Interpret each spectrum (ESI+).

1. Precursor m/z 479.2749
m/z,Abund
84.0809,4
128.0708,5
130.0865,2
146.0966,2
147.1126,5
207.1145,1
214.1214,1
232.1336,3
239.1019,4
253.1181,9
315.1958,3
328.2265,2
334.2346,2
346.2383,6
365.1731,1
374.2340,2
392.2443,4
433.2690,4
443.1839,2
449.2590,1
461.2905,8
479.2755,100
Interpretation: Losses from the precursor: CH2O2 to 433.2690. Low-mass fragments fit 147.1126 C6H15N2O2+, 146.0966 C10H12N+, 130.0865 C6H12NO2+, 128.0708 C6H10NO2+, 84.0809 C5H10N+. Often a marker: 84.0809 (lysine or pipecolate immonium); isomers are possible. Formula: undetermined. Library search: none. It comes off at 9.7 min. Energy setting: 32.

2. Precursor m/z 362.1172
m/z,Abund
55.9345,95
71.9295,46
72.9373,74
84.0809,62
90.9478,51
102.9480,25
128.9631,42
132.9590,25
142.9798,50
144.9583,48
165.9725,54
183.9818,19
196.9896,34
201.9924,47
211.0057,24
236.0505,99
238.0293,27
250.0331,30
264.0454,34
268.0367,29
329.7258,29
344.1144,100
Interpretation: Likely iron adduct ion: FeC18H26O4+. It comes off at 9.8 min. Energy setting: 32.

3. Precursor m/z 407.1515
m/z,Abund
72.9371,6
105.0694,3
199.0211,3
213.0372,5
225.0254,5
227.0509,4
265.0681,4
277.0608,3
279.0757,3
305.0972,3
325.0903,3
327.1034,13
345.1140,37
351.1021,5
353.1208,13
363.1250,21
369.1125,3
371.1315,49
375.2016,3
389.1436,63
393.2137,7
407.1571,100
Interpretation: Losses from the precursor: 2 H2O to 371.1315, 3 H2O to 353.1208. Formula: undetermined. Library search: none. It comes off at 9.8 min. Energy setting: 32.

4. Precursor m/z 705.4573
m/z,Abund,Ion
81.0702,23,C6H9+
95.0860,17,C7H11+
99.0806,27,C6H11O+
131.0863,14,C10H11+
145.1010,18,C11H13+
157.1028,13,
171.1180,12,
187.1124,12,C13H15O+
205.1234,11,C13H17O2+
255.1748,18,C18H23O+
259.1702,11,C17H23O2+
263.1812,13,
273.1861,29,C18H25O2+
281.1907,35,C20H25O+
299.2010,100,C20H27O2+
317.2106,82,C20H29O3+
335.1299,21,
335.2123,24,
353.1248,20,
371.1337,12,C17H23O9+
379.1416,14,
397.1433,22,
Interpretation: Ion formula probably C40H65O10+. It comes off at 9.8 min. Energy setting: 32.

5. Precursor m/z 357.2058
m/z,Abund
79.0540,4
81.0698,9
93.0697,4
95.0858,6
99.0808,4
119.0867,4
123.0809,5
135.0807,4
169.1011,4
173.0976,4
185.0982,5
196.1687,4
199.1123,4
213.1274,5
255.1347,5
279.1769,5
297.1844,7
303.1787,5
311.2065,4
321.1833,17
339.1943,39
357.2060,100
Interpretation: Ion formula probably C22H29O4+. It comes off at 9.7 min. Energy setting: 32.

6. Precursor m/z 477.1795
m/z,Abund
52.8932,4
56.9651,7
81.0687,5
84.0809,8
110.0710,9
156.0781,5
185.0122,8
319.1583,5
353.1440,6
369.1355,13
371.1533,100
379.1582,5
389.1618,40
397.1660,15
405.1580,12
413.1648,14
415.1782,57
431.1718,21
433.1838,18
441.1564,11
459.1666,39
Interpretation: Losses from the precursor: CH2O2 + H2O to 413.1648. Low-mass fragments fit 110.0710 C5H8N3+, 84.0809 C5H10N+. Formula: undetermined. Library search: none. It comes off at 9.7 min. Energy setting: 32.

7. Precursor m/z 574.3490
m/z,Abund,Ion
84.0445,2,C4H6NO+
84.0808,3,C5H10N+
86.0965,2,C5H12N+
108.0811,1,C7H10N+
160.1123,2,C11H14N+
174.1289,2,
191.1553,2,C12H19N2+
201.1239,1,C9H17N2O3+
286.1805,1,C18H24NO2+
290.1862,3,C16H24N3O2+
304.2010,5,
334.1587,4,
334.2567,3,
348.1916,13,C18H26N3O4+
400.2837,2,C25H38NO3+
417.3106,6,C25H41N2O3+
418.2949,3,C25H40NO4+
463.3144,1,
528.3518,1,
530.3569,2,
556.3383,12,C31H46N3O6+ (loss of H2O)
574.3491,100,precursor
Interpretation: Ion formula probably C31H48N3O7+. It comes off at 9.8 min. Energy setting: 32.
Chance of each structure for C31H47N3O7 [M+H]+: C=C(C)CC(O)C(=O)N(C)C(C=O)(C(=O)C(N)CC(C)C)C(C(=O)CCN)(C(=O)C(O)CC(C)C)c1ccccc1 0.21 | none of these 0.79

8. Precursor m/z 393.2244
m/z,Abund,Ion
92.5969,1,
251.1313,1,
375.2141,15,C20H32NaO5+ (loss of H2O)
393.2245,100,precursor
Interpretation: The ion is C20H34NaO6+. This scan alone may not settle the call. It comes off at 9.8 min. Energy setting: 32.
Chance of each structure for C20H34O6 [M+Na]+: 6-keto-PGF1a, CCCCCC(O)C=CC1C(O)CC(O)C1CC(=O)CCCCC(=O)O 0.32 | CC1(O)CC23CC1CCC2C(C)(O)C1CC(O)C(C)(C)C1(O)C(O)C3O 0.07 | grayanotoxin III, CC1(O)CC23CC(O)C4(O)C(CC(O)C4(C)C)C(C)(O)C2CCC1C3O 0.06 | none of these 0.55

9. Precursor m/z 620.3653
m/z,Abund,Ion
67.0546,5,C5H7+
81.0699,7,C6H9+
93.0704,4,C7H9+
95.0858,5,C7H11+
107.0860,4,
109.1016,3,
110.0713,39,C5H8N3+
121.1014,3,
136.0873,22,C7H10N3+
149.1331,4,
277.2153,8,
301.2184,3,
428.2906,100,C25H38N3O3+
446.3013,63,C25H40N3O4+
473.3117,5,
474.2956,17,C26H40N3O5+
492.3095,6,
567.3140,4,
584.3383,7,
585.3293,5,C31H45N4O7+ (loss of H2O + NH3)
602.3552,34,C31H48N5O7+ (loss of H2O)
620.3654,89,precursor
Interpretation: Ion formula probably C31H50N5O8+. Another ion of the same compound would help confirm this. It comes off at 9.9 min. Energy setting: 32.

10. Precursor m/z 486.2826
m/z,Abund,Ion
54.0278,3,
54.0344,1,
165.0886,1,
300.1917,2,
312.1936,3,C18H27NNaO2+
326.2110,2,C21H28NO2+
339.1933,9,C20H28NaO3+
357.2033,19,C20H30NaO4+
372.2136,3,C20H31NNaO4+
402.2953,3,
424.2819,31,C25H39NNaO3+ (loss of CH2O3)
442.2928,45,C25H41NNaO4+ (loss of CO2)
468.2713,4,C26H39NNaO5+ (loss of H2O)
486.2826,100,precursor
Interpretation: Likely formula C26H41NO6 ([M+Na]+, ion C26H41NNaO6+). It comes off at 9.8 min. Energy setting: 32.

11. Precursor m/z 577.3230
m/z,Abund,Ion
79.0544,3,
81.0699,6,C6H9+
91.0549,3,
93.0698,5,C7H9+
105.0695,3,C8H9+
107.0854,3,
110.0714,45,C5H8N3+
119.0860,3,
136.0871,23,C7H10N3+
147.1159,3,
218.1658,4,C13H20N3+
225.0967,5,C8H17O7+
243.1093,5,C9H15N4O4+
275.2002,3,
408.2661,3,
426.2750,86,C25H36N3O3+
444.2856,40,C25H38N3O4+
472.2808,9,C26H38N3O5+
541.3024,15,C29H41N4O6+ (loss of 2 H2O)
559.3131,51,C29H43N4O7+ (loss of H2O)
577.3239,100,precursor
Interpretation: Ion formula probably C29H45N4O8+. It comes off at 9.8 min. Energy setting: 32.

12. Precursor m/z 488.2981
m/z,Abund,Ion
79.0542,2,C6H7+
107.0483,1,
110.0718,3,
122.0831,1,
139.0746,1,
156.0772,2,
165.0873,2,
248.1661,4,
294.1713,3,C16H24NO4+
302.2089,1,
302.8021,1,
314.2104,2,C18H29NNaO2+
341.2072,4,
359.2183,10,C20H32NaO4+
374.2330,2,C22H32NO4+
377.4077,1,
404.3158,3,C25H42NO3+ (loss of CHNaO3)
424.2631,4,
426.2982,28,C25H41NNaO3+ (loss of CH2O3)
444.3084,30,C25H43NNaO4+ (loss of CO2)
470.2686,15,
488.2960,100,precursor
Interpretation: Likely formula C26H43NO6 ([M+Na]+, ion C26H43NNaO6+). It comes off at 9.8 min. Energy setting: 32.

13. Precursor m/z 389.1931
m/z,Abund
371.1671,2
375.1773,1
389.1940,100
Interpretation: Ion formula probably C20H30NaO6+. This scan alone may not settle the call. It comes off at 9.9 min. Energy setting: 32.

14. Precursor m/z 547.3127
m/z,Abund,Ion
79.0545,3,
81.0698,6,C6H9+
93.0703,5,C7H9+
105.0697,3,
110.0714,37,C5H8N3+
119.0860,4,C9H11+
131.0851,3,
133.1009,3,
136.0869,21,C7H10N3+
149.1328,3,
189.1356,3,
195.0871,3,
213.0981,8,C8H13N4O3+
218.1647,4,C13H20N3+
239.1127,3,
275.2006,3,C18H27O2+
408.2626,3,
426.2749,81,C25H36N3O3+
444.2849,26,C25H38N3O4+
511.2911,6,C28H39N4O5+ (loss of 2 H2O)
529.3022,66,C28H41N4O6+ (loss of H2O)
547.3124,100,precursor
Interpretation: Likely formula C28H42N4O7 ([M+H]+, ion C28H43N4O7+). It comes off at 9.8 min. Energy setting: 32.

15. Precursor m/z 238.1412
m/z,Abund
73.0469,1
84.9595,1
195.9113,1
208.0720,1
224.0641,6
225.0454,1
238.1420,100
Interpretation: The ion is C11H21NNaO3+. Another ion of the same compound would help confirm this. It comes off at 9.8 min. Energy setting: 32.

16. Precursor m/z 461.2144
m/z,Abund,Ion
355.1888,12,C20H28NaO4+
399.2134,9,C22H32NaO5+ (loss of CH2O3)
407.1523,4,
411.1477,3,
415.2057,5,
425.1907,5,
443.2037,100,C23H32NaO7+ (loss of H2O)
Interpretation: Ion formula probably C23H34NaO8+. This scan alone may not settle the call. It comes off at 9.8 min. Energy setting: 32.

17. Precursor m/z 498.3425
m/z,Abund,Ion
81.0698,20,C6H9+
91.0542,12,C7H7+
93.0698,11,C7H9+
105.0702,10,C8H9+
117.0699,11,C9H9+
119.0859,12,C9H11+
120.0805,17,C8H10N+
131.0860,9,C10H11+
132.0809,10,C9H10N+
144.0814,12,C10H10N+
145.1015,11,C11H13+
146.0968,12,C10H12N+
159.1165,10,C12H15+
172.0757,62,C11H10NO+
190.0865,14,C11H12NO2+
192.1024,12,C11H14NO2+
218.0811,100,C12H12NO3+
261.1844,11,C17H25O2+
382.2010,30,
452.2767,11,C25H40O7+•
462.2637,13,
480.2742,57,
Interpretation: Ion formula probably C27H48NO7+. The spectrum may be mixed. It comes off at 9.9 min. Energy setting: 32.

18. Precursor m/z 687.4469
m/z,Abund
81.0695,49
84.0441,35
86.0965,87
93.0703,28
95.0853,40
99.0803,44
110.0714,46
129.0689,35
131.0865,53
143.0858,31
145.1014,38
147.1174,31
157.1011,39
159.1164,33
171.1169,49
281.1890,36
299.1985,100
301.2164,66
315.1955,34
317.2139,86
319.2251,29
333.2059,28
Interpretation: Low-mass fragments fit 171.1169 C13H15+, 159.1164 C12H15+, 157.1011 C12H13+, 147.1174 C11H15+, 145.1014 C11H13+, 143.0858 C11H11+, 110.0714 C5H8N3+, 99.0803 C6H11O+, 95.0853 C7H11+, 93.0703 C7H9+, 86.0965 C5H12N+, 84.0441 C4H6NO+, 81.0695 C6H9+. Often a marker: 110.0714 (histidine immonium), 86.0965 (leucine or isoleucine immonium), 84.0441 (glutamate or glutamine fragment); isomers are possible. Formula: undetermined. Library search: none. It comes off at 9.8 min. Energy setting: 32.

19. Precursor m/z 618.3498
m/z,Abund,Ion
70.0652,3,
81.0697,5,C6H9+
86.0964,3,
93.0697,5,C7H9+
105.0700,4,C8H9+
110.0714,39,C5H8N3+
136.0874,22,C7H10N3+
147.0788,4,
147.1177,4,
156.0768,3,
218.1678,3,
275.2012,3,
426.2751,100,C25H36N3O3+
444.2859,65,C25H38N3O4+
471.3013,4,
472.2817,16,C26H38N3O5+
490.2929,5,
565.3083,5,
582.3248,9,
583.3170,4,
600.3403,33,C31H46N5O7+ (loss of H2O)
618.3506,87,precursor
Interpretation: Ion formula probably C31H48N5O8+. This spectrum alone may not be enough to confirm it. It comes off at 9.8 min. Energy setting: 32.

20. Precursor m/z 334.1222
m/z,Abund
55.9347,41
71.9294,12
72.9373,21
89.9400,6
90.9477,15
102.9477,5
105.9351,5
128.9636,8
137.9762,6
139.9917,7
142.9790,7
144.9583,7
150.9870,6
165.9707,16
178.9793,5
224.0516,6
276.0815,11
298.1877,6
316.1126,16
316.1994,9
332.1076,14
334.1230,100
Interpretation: Likely iron adduct ion: FeC17H26O3+. It comes off at 9.8 min. Energy setting: 32.

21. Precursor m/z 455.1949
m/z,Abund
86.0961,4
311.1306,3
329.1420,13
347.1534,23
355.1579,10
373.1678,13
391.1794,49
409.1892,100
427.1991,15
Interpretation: Losses from the precursor: CH2O2 to 409.1892, CH2O2 + H2O to 391.1794. Candidate ion formulas, none certain: C21H32N2O7P+ 0.08. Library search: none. It comes off at 9.8 min. Energy setting: 32.

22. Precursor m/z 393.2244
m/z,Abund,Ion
98.2989,1,
375.2147,3,C20H32NaO5+ (loss of H2O)
393.2247,100,precursor
Interpretation: The ion is C20H34NaO6+. This scan alone may not settle the call. It comes off at 9.9 min. Energy setting: 32.
Chance of each structure for C20H34O6 [M+Na]+: 6-keto-PGF1a, CCCCCC(O)C=CC1C(O)CC(O)C1CC(=O)CCCCC(=O)O 0.29 | grayanotoxin III, CC1(O)CC23CC(O)C4(O)C(CC(O)C4(C)C)C(C)(O)C2CCC1C3O 0.04 | Kalmanol, CC1(O)CC2(O)CC(O)C3(O)C(CC(O)C3(C)C)C(C)(O)C3CCC1C32 0.03 | none of these 0.64

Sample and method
Organism or sample type: Homo sapiens
Mass spectrometer: Thermo Q Exactive HF-X Orbitrap
Birth outcome: Live birth
Material: seminal plasma
Clinical group: normal semen quality
Run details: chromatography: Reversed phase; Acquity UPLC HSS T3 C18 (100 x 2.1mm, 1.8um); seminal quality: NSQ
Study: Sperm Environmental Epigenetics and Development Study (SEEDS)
